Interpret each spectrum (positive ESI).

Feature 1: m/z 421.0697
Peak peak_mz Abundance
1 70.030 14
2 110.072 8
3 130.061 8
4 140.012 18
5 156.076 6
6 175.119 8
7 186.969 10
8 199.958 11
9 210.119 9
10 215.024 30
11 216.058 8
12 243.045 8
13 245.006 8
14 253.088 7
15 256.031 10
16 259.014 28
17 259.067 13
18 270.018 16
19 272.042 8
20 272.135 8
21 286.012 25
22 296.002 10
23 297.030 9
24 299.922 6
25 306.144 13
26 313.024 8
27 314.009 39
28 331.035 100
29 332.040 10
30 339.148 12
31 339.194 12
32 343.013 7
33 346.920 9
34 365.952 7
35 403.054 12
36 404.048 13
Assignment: Formula candidates: C18H17N2O8S+ 0.17. Fragments with one fitting formula: 156.076 C6H10N3O2+.

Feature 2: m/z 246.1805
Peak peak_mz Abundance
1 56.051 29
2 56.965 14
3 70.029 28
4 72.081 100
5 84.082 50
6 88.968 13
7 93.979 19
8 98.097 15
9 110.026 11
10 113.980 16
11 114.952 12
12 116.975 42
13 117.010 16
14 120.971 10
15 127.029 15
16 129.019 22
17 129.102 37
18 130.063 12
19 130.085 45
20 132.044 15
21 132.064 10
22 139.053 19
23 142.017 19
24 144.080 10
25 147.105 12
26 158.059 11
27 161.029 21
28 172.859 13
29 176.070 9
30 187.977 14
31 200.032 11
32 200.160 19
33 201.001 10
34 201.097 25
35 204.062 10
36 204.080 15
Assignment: Tentative composition C11H24N3O3+. Much of the strong signal is not assigned to this ion.

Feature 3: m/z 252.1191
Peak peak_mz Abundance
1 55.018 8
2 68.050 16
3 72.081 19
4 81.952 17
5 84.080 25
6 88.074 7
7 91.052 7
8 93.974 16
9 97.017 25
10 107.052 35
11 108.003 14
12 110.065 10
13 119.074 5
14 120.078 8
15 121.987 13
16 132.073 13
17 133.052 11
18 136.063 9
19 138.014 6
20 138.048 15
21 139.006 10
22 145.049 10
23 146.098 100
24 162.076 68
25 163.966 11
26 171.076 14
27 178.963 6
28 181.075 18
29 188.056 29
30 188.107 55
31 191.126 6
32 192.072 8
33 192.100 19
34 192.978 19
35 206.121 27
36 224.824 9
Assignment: Fragments with one fitting formula: 84.080 C5H10N+, 72.081 C4H10N+, 68.050 C4H6N+, 55.018 C3H3O+. Often a marker: 84.080 (lysine or pipecolate immonium); isomers are possible.

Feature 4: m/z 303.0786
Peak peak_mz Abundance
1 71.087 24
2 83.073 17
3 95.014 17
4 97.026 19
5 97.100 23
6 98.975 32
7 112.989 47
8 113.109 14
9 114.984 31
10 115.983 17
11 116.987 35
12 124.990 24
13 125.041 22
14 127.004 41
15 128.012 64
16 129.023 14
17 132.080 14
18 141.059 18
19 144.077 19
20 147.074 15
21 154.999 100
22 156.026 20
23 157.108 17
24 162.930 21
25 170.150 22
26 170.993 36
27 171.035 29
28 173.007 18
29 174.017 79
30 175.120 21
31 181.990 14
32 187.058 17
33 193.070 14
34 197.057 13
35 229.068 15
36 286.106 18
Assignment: Fragments with one fitting formula: 132.080 C9H10N+.

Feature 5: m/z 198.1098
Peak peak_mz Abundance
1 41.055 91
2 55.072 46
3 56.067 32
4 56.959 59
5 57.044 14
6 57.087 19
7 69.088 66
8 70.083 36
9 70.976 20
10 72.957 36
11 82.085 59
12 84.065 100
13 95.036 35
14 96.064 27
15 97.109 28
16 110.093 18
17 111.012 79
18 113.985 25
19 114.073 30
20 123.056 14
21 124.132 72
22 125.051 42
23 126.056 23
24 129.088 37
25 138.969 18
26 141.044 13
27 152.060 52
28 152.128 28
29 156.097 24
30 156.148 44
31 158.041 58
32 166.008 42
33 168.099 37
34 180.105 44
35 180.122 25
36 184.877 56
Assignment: Neutral losses: CH2O to 168.099. Fragments with one fitting formula: 123.056 C6H7N2O+.

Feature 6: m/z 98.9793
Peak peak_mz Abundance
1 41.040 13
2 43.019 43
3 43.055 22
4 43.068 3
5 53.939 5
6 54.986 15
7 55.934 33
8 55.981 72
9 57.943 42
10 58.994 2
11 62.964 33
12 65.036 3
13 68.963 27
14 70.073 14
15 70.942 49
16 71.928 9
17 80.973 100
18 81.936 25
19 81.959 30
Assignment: Reads as inorganic or metal-containing ion. Confidence 0.80.

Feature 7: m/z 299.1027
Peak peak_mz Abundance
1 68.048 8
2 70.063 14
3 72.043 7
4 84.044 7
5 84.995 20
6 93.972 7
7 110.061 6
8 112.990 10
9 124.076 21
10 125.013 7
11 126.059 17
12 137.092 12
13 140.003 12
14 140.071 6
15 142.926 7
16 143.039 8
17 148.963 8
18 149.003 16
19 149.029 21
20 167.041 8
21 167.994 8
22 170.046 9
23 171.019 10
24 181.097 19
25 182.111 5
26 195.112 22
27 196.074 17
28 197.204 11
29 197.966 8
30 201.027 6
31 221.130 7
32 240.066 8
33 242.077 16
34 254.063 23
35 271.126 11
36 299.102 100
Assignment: Fragments with one fitting formula: 140.071 C7H10NO2+, 124.076 C7H10NO+, 110.061 C6H8NO+, 84.044 C4H6NO+. Often a marker: 84.044 (glutamate or glutamine fragment); isomers are possible.

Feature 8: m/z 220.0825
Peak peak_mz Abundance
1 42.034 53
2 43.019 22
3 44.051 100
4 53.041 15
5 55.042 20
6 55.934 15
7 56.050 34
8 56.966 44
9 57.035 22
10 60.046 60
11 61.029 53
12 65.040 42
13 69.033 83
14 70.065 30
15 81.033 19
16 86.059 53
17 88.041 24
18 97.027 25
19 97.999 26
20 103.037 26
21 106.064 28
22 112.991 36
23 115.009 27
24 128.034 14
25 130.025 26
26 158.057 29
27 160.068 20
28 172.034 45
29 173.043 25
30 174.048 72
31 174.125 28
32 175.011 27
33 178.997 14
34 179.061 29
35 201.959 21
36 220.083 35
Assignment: Neutral losses: C5H8O4 to 88.041, C6H8O6 to 44.051. Fragments with one fitting formula: 128.034 C5H6NO3+, 86.059 C4H8NO+, 70.065 C4H8N+, 61.029 C2H5O2+, 56.050 C3H6N+, 42.034 C2H4N+. Often a marker: 70.065 (proline immonium); isomers are possible.

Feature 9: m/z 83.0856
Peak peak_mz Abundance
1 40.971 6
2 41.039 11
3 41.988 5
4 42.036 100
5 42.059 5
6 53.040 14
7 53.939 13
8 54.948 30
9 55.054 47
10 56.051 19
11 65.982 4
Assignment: Ion formula C6H11+; adduct and structure open. Much of the strong signal is not assigned to this ion.

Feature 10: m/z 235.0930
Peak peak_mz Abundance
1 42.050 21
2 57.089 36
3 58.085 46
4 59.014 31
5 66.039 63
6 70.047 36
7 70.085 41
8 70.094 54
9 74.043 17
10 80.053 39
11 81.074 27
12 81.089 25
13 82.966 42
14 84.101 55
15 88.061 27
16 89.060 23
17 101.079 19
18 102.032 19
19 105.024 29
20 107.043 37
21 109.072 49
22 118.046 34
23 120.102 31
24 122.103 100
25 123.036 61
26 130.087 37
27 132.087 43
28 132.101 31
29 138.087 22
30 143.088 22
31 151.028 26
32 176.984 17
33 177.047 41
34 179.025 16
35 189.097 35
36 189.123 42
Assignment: Fragments with one fitting formula: 120.102 C5H14NO2+, 89.060 C4H9O2+. Often a marker: 89.060 (polyethylene glycol unit); isomers are possible.

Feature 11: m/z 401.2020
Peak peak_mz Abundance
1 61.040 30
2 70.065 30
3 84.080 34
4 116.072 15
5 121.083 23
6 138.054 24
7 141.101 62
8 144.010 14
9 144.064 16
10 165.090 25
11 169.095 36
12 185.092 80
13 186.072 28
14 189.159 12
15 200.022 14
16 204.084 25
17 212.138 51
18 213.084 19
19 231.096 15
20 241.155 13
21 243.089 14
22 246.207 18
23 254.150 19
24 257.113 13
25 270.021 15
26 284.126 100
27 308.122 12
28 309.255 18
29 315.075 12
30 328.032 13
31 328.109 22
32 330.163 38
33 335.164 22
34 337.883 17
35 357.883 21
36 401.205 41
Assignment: Fragments with one fitting formula: 84.080 C5H10N+, 70.065 C4H8N+. Often a marker: 84.080 (lysine or pipecolate immonium), 70.065 (proline immonium); isomers are possible.

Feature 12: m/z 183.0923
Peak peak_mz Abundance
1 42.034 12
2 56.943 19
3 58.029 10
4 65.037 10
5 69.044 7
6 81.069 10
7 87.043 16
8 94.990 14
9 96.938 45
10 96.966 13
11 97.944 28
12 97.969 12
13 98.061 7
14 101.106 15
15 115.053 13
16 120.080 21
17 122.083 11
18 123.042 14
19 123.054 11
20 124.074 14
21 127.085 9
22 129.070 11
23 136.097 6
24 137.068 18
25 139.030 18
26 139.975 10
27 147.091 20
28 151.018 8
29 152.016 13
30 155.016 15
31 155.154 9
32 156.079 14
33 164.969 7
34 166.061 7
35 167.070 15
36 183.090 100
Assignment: Fragments with one fitting formula: 136.097 C5H14NO3+, 129.070 C10H9+, 115.053 C9H7+, 81.069 C6H9+.

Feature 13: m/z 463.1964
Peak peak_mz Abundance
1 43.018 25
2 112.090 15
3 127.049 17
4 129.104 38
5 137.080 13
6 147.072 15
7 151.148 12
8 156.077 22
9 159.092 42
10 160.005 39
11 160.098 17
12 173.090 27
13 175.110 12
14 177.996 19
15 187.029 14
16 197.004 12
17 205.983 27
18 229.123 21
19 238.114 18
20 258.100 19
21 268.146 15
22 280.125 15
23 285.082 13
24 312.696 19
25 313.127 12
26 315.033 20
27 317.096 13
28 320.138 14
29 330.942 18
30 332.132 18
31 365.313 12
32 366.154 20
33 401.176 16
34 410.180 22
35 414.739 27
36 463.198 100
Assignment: Fragments with one fitting formula: 159.092 C10H11N2+, 156.077 C6H10N3O2+, 151.148 C11H19+, 127.049 C5H7N2O2+, 43.018 C2H3O+. Often a marker: 159.092 (tryptophan immonium); isomers are possible.

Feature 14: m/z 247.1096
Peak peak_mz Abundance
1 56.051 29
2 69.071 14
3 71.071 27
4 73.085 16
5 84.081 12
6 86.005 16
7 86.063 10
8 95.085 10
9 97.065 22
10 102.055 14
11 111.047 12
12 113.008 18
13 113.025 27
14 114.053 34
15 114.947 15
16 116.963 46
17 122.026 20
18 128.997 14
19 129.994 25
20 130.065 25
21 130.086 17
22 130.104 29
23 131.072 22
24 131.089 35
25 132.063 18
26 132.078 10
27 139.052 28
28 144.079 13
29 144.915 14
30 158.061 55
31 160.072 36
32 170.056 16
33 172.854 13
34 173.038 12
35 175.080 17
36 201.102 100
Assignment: Fragments with one fitting formula: 130.086 C6H12NO2+, 130.065 C9H8N+, 102.055 C4H8NO2+, 97.065 C6H9O+, 95.085 C7H11+, 84.081 C5H10N+. Often a marker: 130.065 (indole methylene); isomers are possible.

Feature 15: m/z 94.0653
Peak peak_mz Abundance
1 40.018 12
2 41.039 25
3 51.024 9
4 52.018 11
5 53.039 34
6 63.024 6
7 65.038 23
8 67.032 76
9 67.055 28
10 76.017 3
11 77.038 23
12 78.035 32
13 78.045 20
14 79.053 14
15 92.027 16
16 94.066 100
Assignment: Tentative composition C6H8N+. This spectrum alone may not be enough to confirm it. Confidence 0.61.

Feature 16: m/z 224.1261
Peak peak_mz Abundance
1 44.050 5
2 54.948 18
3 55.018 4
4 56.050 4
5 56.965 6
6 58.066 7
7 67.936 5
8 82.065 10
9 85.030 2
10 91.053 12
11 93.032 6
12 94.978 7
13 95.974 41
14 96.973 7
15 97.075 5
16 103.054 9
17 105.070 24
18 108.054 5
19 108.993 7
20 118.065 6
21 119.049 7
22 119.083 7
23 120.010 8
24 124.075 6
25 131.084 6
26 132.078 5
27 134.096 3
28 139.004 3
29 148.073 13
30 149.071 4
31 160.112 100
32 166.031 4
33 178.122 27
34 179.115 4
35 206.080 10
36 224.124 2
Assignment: Tentative composition C12H18NO3+. This spectrum alone may not be enough to confirm it. Confidence 0.70.

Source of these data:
Source: Homo sapiens
Instrument: 6545 Q-TOF LC/MS
Study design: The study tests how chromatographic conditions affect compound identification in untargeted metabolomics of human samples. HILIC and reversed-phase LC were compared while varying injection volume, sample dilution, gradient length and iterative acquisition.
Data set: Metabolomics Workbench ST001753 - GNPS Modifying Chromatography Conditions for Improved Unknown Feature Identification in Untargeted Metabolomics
